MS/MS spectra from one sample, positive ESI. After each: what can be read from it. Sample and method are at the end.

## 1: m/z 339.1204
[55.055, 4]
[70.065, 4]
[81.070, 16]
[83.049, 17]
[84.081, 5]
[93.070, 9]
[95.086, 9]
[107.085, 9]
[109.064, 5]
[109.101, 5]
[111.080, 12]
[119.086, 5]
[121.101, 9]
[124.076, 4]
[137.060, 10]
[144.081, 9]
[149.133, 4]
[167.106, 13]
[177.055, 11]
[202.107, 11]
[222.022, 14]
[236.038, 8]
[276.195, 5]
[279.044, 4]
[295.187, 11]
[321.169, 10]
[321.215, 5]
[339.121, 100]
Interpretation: Fragments with one fitting formula: 149.133 C11H17+, 144.081 C10H10N+, 124.076 C7H10NO+, 121.101 C9H13+, 119.086 C9H11+, 111.080 C7H11O+, 109.101 C8H13+, 107.085 C8H11+, 95.086 C7H11+, 93.070 C7H9+, 84.081 C5H10N+, 83.049 C5H7O+, 81.070 C6H9+, 70.065 C4H8N+, 55.055 C4H7+. Eluted at 3.3 min.

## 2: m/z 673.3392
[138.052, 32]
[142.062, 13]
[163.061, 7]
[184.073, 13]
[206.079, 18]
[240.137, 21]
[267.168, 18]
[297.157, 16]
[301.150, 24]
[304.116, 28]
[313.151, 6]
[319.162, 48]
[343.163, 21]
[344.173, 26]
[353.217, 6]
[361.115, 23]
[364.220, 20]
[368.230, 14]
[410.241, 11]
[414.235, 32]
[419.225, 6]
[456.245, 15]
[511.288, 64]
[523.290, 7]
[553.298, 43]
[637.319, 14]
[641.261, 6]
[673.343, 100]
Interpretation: Ion C32H50N4NaO10+, likely [M+Na]+ of C32H50N4O10; structure open. Eluted at 3.4 min.
Fragment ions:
- 138.052 C5H9NNaO2+
- 142.062 C8H9NNa+
- 184.073 C10H11NNaO+
- 206.079 C9H13NNaO3+
- 267.168 C12H24N2NaO3+
- 304.116 C14H19NNaO5+
- 343.163 C17H24N2NaO4+
- 344.173 C20H23N3NaO+
- 364.220 C17H31N3NaO4+
- 368.230 C20H31N3NaO2+
- 410.241 C22H33N3NaO3+
- 414.235 C21H33N3NaO4+
- 419.225 C18H36NaO9+
- 456.245 C23H35N3NaO5+
- 511.288 C26H40N4NaO5+ loss of C6H10O5
- 673.343 C32H50N4NaO10+ (precursor)
Chance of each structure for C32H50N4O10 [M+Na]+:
- 0.06 CC(C)CC(NC(=O)C(Cc1ccccc1)NCC(=O)C(O)C(O)C(O)CO)C(=O)NC(CC(C)C)C(=O)N1CCCC1C(=O)O (in silico)
- 0.03 CCC(C)C(NC(=O)C(Cc1ccccc1)NCC(=O)C(O)C(O)C(O)CO)C(=O)NC(CC(C)C)C(=O)N1CCCC1C(=O)O (in silico)
- 0.03 CCC(C)C(NC(=O)C(CC(C)C)NC(=O)C(Cc1ccccc1)NCC(=O)C(O)C(O)C(O)CO)C(=O)N1CCCC1C(=O)O (in silico)
- 0.88 other

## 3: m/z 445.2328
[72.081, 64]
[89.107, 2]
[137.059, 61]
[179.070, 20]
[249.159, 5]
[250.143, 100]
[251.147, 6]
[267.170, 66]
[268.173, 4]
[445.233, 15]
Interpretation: Tentatively JBIR-94, COc1cc(CCC(=O)NCCCCNC(=O)CCc2ccc(O)c(OC)c2)ccc1O (C24H32N2O6, [M+H]+). Eluted at 3.4 min.
Fragment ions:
- 72.081 C4H10N+
- 137.059 C8H9O2+
- 179.070 C10H11O3+
- 249.159 C14H21N2O2+ loss of C10H12O4
- 250.143 C14H20NO3+ loss of C10H13NO3
- 267.170 C14H23N2O3+ loss of C10H10O3
- 445.233 C24H33N2O6+ (precursor)
Chance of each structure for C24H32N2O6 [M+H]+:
- 0.70 JBIR-94, COc1cc(CCC(=O)NCCCCNC(=O)CCc2ccc(O)c(OC)c2)ccc1O
- 0.30 other

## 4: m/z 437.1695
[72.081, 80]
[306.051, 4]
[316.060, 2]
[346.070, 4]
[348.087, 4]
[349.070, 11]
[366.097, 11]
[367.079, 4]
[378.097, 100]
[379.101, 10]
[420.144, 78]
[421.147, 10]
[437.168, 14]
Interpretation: Ion C24H25N2O6+, likely [M+H]+ of C24H24N2O6; structure open. Eluted at 3.4 min.
Fragment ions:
- 72.081 C4H10N+
- 348.087 C20H14NO5+ loss of C4H11NO
- 349.070 C20H13O6+ loss of C4H12N2
- 366.097 C20H16NO6+ loss of C4H9N
- 378.097 C21H16NO6+ loss of C3H9N
- 420.144 C24H22NO6+ loss of NH3
- 437.168 C24H25N2O6+ (precursor)

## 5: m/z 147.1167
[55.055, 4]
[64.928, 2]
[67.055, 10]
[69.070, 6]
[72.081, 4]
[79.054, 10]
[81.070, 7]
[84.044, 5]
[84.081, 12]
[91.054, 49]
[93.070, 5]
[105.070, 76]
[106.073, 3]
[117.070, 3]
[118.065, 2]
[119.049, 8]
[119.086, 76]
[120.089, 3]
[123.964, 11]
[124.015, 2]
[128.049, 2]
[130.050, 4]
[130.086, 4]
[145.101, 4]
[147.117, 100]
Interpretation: Mass differences fit C2H4 to 119.086, C3H6 to 105.070, C4H8 to 91.054, C5H8 to 79.054. Fragments with one fitting formula: 145.101 C11H13+, 119.086 C9H11+, 105.070 C8H9+, 93.070 C7H9+, 91.054 C7H7+, 81.070 C6H9+, 79.054 C6H7+, 69.070 C5H9+, 67.055 C5H7+. Eluted at 3.4 min.

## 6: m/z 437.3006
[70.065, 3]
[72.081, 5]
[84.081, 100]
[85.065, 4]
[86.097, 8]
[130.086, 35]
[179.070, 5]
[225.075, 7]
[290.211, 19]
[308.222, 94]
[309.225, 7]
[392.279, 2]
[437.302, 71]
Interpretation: Ranked ion formulas (unconfirmed): C24H41N2O5+, score 0.79. Under C24H41N2O5+: peaks explained: 308.222 C18H30NO3+, 290.211 C18H28NO2+, 225.075 C11H13O5+, 179.070 C10H11O3+, 130.086 C6H12NO2+, 86.097 C5H12N+, 84.081 C5H10N+, 72.081 C4H10N+. Eluted at 3.3 min.

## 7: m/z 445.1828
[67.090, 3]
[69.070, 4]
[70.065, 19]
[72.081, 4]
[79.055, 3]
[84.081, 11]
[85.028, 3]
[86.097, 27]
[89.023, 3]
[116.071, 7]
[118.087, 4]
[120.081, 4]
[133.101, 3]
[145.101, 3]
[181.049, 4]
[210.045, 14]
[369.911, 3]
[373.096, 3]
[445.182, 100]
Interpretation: Fragments with one fitting formula: 145.101 C11H13+, 133.101 C10H13+, 120.081 C8H10N+, 118.087 C5H12NO2+, 116.071 C5H10NO2+, 89.023 C3H5O3+, 86.097 C5H12N+, 85.028 C4H5O2+, 84.081 C5H10N+, 79.055 C6H7+, 72.081 C4H10N+, 70.065 C4H8N+, 69.070 C5H9+. Eluted at 3.3 min.

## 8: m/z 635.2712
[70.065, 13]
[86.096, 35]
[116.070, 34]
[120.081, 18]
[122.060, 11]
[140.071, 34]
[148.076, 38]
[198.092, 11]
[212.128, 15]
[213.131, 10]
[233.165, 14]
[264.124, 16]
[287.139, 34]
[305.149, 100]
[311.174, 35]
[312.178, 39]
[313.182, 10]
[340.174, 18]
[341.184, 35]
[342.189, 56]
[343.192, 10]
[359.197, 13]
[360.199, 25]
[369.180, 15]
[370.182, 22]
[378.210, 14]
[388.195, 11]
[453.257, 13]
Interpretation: Fragments with one fitting formula: 140.071 C7H10NO2+, 122.060 C7H8NO+, 120.081 C8H10N+, 116.070 C5H10NO2+, 86.096 C5H12N+, 70.065 C4H8N+. Eluted at 3.4 min.

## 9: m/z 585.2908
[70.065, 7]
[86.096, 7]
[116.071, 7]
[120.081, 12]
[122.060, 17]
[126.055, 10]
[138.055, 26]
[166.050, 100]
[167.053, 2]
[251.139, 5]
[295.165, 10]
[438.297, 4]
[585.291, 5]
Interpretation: Fragments with one fitting formula: 138.055 C7H8NO2+, 126.055 C6H8NO2+, 122.060 C7H8NO+, 120.081 C8H10N+, 116.071 C5H10NO2+, 86.096 C5H12N+, 70.065 C4H8N+. Ranked ion formulas (unconfirmed): C30H41N4O8+, score 0.16. Eluted at 3.3 min.

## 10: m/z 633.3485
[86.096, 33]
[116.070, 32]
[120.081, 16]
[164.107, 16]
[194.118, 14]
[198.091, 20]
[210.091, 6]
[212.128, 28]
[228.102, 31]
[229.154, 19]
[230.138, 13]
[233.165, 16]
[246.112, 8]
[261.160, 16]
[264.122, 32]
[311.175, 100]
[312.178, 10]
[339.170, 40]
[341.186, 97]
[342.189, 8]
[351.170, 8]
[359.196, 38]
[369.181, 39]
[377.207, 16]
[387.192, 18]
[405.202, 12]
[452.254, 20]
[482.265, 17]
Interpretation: Fragments with one fitting formula: 164.107 C10H14NO+, 120.081 C8H10N+, 116.070 C5H10NO2+, 86.096 C5H12N+. Ranked ion formulas (unconfirmed): C32H49N4O9+, score 0.15. Eluted at 3.4 min.

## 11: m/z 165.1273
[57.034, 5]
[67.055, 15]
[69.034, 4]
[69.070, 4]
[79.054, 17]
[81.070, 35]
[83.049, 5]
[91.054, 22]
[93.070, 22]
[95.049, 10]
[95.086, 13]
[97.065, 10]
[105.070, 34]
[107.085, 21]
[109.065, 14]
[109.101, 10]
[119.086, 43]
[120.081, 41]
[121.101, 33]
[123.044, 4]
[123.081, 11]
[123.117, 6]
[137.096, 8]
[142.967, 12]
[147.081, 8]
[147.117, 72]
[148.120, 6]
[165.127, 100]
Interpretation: Mass differences fit H2O to 147.117, C3H6 to 123.081, C2H6O to 119.086, C4H8 to 109.065. Fragments with one fitting formula: 147.117 C11H15+, 137.096 C9H13O+, 123.117 C9H15+, 123.081 C8H11O+, 121.101 C9H13+, 120.081 C8H10N+, 119.086 C9H11+, 109.101 C8H13+, 109.065 C7H9O+, 107.085 C8H11+, 105.070 C8H9+, 97.065 C6H9O+, 95.086 C7H11+, 95.049 C6H7O+, 93.070 C7H9+, 91.054 C7H7+, 83.049 C5H7O+, 81.070 C6H9+, 79.054 C6H7+, 69.070 C5H9+, 69.034 C4H5O+, 67.055 C5H7+, 57.034 C3H5O+. Eluted at 3.4 min.

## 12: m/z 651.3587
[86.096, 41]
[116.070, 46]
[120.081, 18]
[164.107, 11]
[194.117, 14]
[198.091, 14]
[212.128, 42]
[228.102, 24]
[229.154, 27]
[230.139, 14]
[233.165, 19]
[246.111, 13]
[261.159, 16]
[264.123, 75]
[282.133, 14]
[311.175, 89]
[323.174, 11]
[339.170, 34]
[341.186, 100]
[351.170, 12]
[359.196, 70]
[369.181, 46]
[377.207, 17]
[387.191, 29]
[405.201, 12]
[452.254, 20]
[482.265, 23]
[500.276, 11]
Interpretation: Best ion formula, uncertain: C32H51N4O10+. Eluted at 3.4 min.
Fragment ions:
- 86.096 C5H12N+
- 116.070 C5H10NO2+
- 120.081 C8H10N+
- 164.107 C10H14NO+
- 194.117 C11H16NO2+
- 198.091 C13H12NO+
- 212.128 C11H18NO3+
- 228.102 C14H14NO2+
- 229.154 C11H21N2O3+
- 230.139 C11H20NO4+
- 233.165 C14H21N2O+
- 246.111 C12H14N4O2+•
- 261.159 C15H21N2O2+
- 264.123 C14H18NO4+
- 282.133 C14H20NO5+
- 311.175 C19H23N2O2+
- 323.174 C20H23N2O2+
- 339.170 C20H23N2O3+
- 341.186 C20H25N2O3+
- 351.170 C21H23N2O3+
- 359.196 C20H27N2O4+
- 369.181 C21H25N2O4+
- 377.207 C20H29N2O5+
- 387.191 C21H27N2O5+
- 405.201 C21H29N2O6+
- 452.254 C28H36O5+•
- 482.265 C29H38O6+•
- 500.276 C27H38N3O6+ loss of C5H13NO4

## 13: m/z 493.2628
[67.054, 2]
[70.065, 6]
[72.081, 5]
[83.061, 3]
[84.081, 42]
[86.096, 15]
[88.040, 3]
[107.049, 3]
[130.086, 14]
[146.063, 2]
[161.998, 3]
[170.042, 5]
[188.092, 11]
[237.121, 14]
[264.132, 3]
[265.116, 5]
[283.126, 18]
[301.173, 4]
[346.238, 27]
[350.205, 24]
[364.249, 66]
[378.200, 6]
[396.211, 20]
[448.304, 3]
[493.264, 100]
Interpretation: Best ion formula, uncertain: C22H38N4NaO7+. The call may need more than this one scan. Eluted at 3.4 min.
Fragment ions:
- 70.065 C4H8N+
- 72.081 C4H10N+
- 83.061 C4H7N2+
- 84.081 C5H10N+
- 86.096 C5H12N+
- 88.040 C3H6NO2+
- 107.049 C7H7O+
- 130.086 C6H12NO2+
- 170.042 C5H9NNaO4+
- 188.092 C8H14NO4+
- 237.121 C10H18N2NaO3+
- 265.116 C11H18N2NaO4+
- 283.126 C11H20N2NaO5+
- 301.173 C12H26N2NaO5+ loss of C10H12N2O2
- 346.238 C21H32NO3+ loss of CH6N3NaO4
- 350.205 C16H29N3NaO4+ loss of C6H9NO3
- 364.249 C21H34NO4+ loss of CH4N3NaO3
- 378.200 C17H29N3NaO5+ loss of C5H9NO2
- 396.211 C17H31N3NaO6+ loss of C5H7NO
- 493.264 C22H38N4NaO7+ (precursor)

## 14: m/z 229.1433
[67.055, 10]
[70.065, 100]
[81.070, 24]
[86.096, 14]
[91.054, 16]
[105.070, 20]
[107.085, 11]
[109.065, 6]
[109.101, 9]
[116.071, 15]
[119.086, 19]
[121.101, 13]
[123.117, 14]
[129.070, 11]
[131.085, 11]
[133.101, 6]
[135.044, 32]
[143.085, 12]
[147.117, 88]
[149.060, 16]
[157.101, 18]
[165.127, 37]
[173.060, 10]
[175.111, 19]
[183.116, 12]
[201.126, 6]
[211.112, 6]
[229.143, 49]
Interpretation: Mass differences fit 3 H2O to 175.111, CH2O2 + H2O to 165.127. Fragments with one fitting formula: 165.127 C11H17O+, 123.117 C9H15+, 121.101 C9H13+, 109.101 C8H13+, 109.065 C7H9O+, 107.085 C8H11+, 86.096 C5H12N+, 81.070 C6H9+, 70.065 C4H8N+, 67.055 C5H7+. Eluted at 3.4 min.

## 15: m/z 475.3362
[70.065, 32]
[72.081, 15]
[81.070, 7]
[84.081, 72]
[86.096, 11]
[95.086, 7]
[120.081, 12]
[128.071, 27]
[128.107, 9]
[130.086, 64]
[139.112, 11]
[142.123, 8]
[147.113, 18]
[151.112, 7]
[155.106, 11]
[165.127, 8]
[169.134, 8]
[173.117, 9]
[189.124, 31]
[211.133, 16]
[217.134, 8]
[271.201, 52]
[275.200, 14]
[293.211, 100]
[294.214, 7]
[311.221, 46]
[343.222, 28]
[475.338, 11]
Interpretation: Best ion formula, uncertain: C24H47N2O7+. Eluted at 3.4 min.
Fragment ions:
- 70.065 C4H8N+
- 72.081 C4H10N+
- 81.070 C6H9+
- 84.081 C5H10N+
- 86.096 C5H12N+
- 95.086 C7H11+
- 120.081 C8H10N+
- 128.071 C6H10NO2+
- 128.107 C7H14NO+
- 130.086 C6H12NO2+
- 139.112 C9H15O+
- 142.123 C8H16NO+
- 147.113 C6H15N2O2+
- 151.112 C10H15O+
- 155.106 C9H15O2+
- 165.127 C11H17O+
- 169.134 C9H17N2O+
- 173.117 C9H17O3+
- 189.124 C8H17N2O3+
- 211.133 C12H19O3+
- 217.134 C13H17N2O+
- 271.201 C14H27N2O3+
- 311.221 C18H31O4+ loss of C6H16N2O3
- 343.222 C17H31N2O5+ loss of C7H16O2
- 475.338 C24H47N2O7+ (precursor)

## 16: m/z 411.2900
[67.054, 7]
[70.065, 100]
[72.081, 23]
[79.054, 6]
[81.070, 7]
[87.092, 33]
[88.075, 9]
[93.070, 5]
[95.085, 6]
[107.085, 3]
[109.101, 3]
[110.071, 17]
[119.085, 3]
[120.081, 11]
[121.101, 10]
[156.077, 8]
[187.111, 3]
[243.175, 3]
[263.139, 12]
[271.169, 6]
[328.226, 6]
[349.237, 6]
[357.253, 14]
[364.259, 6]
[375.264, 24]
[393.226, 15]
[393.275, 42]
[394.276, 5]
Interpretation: Fragments with one fitting formula: 156.077 C6H10N3O2+, 121.101 C9H13+, 120.081 C8H10N+, 110.071 C5H8N3+, 95.085 C7H11+, 93.070 C7H9+, 88.075 C4H10NO+, 87.092 C4H11N2+, 81.070 C6H9+, 79.054 C6H7+, 72.081 C4H10N+, 70.065 C4H8N+, 67.054 C5H7+. Eluted at 3.3 min.

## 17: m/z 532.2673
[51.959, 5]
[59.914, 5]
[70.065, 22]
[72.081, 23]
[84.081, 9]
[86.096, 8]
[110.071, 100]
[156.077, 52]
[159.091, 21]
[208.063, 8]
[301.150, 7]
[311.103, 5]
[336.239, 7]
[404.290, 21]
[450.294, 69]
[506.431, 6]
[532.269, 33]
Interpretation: Fragments with one fitting formula: 159.091 C10H11N2+, 156.077 C6H10N3O2+, 110.071 C5H8N3+, 86.096 C5H12N+, 84.081 C5H10N+, 72.081 C4H10N+, 70.065 C4H8N+. Ranked ion formulas (unconfirmed): C24H42N3O8S+, score 0.16. Eluted at 3.4 min.

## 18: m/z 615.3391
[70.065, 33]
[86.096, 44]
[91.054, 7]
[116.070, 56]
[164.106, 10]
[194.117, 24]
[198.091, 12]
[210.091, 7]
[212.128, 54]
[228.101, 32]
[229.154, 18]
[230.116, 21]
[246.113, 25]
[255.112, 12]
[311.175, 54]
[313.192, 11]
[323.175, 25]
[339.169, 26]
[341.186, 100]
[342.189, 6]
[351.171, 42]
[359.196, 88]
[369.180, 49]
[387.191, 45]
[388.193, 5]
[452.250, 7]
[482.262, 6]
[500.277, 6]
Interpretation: Fragments with one fitting formula: 116.070 C5H10NO2+, 91.054 C7H7+, 86.096 C5H12N+, 70.065 C4H8N+. Eluted at 3.4 min.

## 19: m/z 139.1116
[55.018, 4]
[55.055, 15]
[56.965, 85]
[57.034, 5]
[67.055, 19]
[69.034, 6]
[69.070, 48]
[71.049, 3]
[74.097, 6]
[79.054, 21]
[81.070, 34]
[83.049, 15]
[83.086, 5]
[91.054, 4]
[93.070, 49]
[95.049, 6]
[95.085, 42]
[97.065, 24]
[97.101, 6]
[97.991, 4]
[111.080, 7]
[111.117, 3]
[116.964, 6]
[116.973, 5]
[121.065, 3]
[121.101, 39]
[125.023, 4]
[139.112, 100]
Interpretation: Ion formula C9H15O+; adduct and structure open. Eluted at 3.3 min.
Fragment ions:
- 55.018 C3H3O+ loss of C6H12
- 55.055 C4H7+ loss of C5H8O
- 57.034 C3H5O+ loss of C6H10
- 67.055 C5H7+ loss of C4H8O
- 69.034 C4H5O+ loss of C5H10
- 69.070 C5H9+ loss of C4H6O
- 79.054 C6H7+ loss of C3H8O
- 81.070 C6H9+ loss of C3H6O
- 83.049 C5H7O+ loss of C4H8
- 83.086 C6H11+ loss of C3H4O
- 91.054 C7H7+ loss of C2H8O
- 93.070 C7H9+ loss of C2H6O
- 95.049 C6H7O+ loss of C3H8
- 95.085 C7H11+ loss of C2H4O
- 97.065 C6H9O+ loss of C3H6
- 97.101 C7H13+ loss of C2H2O
- 111.080 C7H11O+ loss of C2H4
- 121.101 C9H13+ loss of H2O
- 139.112 C9H15O+ (precursor)
Chance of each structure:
- 0.10 Trans,cis-2,6-Nonadienal, CCC=CCCC=CC=O as [M+H]+
- 0.05 4-Hydroxynonenal, CCCCCC(O)C=CC=O as [M+H-H2O]+
- 0.03 2-prop-2-enylcyclohexan-1-one, C=CCC1CCCCC1=O as [M+H]+
- 0.82 other

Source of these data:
Organism: Homo sapiens
Acquired on: Q Exactive
Preparation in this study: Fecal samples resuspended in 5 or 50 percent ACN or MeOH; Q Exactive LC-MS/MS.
Run details: material: feces; extract: 5% methanol
Dataset: Fecal characterization test dataset
Keywords: feces
MassIVE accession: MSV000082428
